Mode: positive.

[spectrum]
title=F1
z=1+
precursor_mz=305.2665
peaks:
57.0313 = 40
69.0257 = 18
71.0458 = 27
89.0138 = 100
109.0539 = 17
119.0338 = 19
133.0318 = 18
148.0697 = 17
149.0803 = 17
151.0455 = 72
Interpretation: No formula scored well. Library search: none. RT 153 s.

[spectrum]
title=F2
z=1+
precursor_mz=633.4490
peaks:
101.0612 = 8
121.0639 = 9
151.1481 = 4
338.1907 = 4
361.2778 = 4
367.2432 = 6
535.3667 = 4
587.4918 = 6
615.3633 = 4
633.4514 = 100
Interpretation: By mass alone: 151.1481 C11H19+. No formula scored well. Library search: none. RT 167 s.

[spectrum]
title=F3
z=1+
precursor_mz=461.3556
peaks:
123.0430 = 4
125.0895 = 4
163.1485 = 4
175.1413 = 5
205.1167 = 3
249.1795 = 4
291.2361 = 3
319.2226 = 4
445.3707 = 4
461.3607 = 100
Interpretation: By mass alone: 163.1485 C12H19+. No formula scored well. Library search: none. RT 174 s.

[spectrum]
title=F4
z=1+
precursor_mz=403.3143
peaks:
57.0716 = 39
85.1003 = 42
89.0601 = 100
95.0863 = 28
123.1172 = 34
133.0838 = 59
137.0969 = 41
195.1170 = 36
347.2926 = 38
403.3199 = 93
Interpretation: Ion formula probably C24H44NaO3+. This ion alone may not settle the call. (p = 0.79). RT 176 s.
Annotated peaks: 403.3199 = C24H44NaO3+ (precursor); 137.0969 = C9H13O+; 123.1172 = C9H15+; 95.0863 = C7H11+; 85.1003 = C6H13+

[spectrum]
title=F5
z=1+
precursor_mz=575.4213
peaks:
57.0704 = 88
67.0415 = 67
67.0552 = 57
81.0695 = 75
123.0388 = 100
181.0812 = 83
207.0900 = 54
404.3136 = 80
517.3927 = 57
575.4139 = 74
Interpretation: By mass alone: 67.0552 C5H7+, 57.0704 C4H9+. No formula scored well. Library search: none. RT 178 s.

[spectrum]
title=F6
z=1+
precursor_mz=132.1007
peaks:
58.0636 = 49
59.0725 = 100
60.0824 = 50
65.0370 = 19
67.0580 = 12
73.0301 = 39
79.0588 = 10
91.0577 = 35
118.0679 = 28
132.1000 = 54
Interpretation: [M+H]+ of C6H13NO2; probably Beta-alanine betaine, C[N+](C)(C)CCC(=O)[O-] or a near isomer. Likely class: Organonitrogen compounds. A better scan would help confirm this. (p = 0.72). RT 178 s.
Possible structures for C6H13NO2 [M+H]+ (probability): Beta-alanine betaine, C[N+](C)(C)CCC(=O)[O-]: 72%; not listed: 28%
Annotated peaks: 132.1000 = C6H14NO2+ (precursor); 65.0370 = C5H5+ (loss of CH9NO2); 58.0636 = C3H8N+ dimethyliminium

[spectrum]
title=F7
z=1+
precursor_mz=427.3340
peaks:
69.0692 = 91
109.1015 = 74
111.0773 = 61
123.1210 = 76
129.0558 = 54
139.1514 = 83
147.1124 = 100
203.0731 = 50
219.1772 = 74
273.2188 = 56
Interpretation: By mass alone: 109.1015 C8H13+, 69.0692 C5H9+. No formula scored well. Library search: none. RT 179 s.

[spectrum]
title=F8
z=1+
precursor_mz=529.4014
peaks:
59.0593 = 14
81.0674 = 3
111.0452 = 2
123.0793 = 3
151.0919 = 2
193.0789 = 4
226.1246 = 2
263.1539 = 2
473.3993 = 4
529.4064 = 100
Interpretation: By mass alone: 111.0452 C6H7O2+, 59.0593 C2H7N2+. No formula scored well. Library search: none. RT 181 s.

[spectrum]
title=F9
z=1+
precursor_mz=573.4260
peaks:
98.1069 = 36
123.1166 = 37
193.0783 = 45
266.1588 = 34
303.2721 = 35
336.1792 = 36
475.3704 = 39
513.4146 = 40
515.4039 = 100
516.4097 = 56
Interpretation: By mass alone: 123.1166 C9H15+. No formula scored well. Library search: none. RT 182 s.

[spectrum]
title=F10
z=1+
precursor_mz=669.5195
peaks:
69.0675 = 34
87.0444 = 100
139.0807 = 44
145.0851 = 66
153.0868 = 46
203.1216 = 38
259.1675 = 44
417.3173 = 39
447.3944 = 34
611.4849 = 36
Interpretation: By mass alone: 87.0444 C4H7O2+. No formula scored well. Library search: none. RT 208 s.

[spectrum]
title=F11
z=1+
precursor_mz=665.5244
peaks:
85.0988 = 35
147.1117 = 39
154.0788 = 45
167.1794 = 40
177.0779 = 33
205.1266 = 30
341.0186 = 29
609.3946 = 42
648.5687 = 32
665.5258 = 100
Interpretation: By mass alone: 167.1794 C12H23+. No formula scored well. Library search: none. RT 236 s.

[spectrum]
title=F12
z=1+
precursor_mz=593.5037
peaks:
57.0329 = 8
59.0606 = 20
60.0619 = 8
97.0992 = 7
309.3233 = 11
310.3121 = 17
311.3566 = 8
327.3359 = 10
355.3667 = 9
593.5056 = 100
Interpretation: By mass alone: 97.0992 C7H13+, 59.0606 C2H7N2+, 57.0329 C3H5O+. No formula scored well. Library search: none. RT 238 s.

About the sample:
Source: Antarctic bacteria
Instrument: Agilent QTOF
Preparation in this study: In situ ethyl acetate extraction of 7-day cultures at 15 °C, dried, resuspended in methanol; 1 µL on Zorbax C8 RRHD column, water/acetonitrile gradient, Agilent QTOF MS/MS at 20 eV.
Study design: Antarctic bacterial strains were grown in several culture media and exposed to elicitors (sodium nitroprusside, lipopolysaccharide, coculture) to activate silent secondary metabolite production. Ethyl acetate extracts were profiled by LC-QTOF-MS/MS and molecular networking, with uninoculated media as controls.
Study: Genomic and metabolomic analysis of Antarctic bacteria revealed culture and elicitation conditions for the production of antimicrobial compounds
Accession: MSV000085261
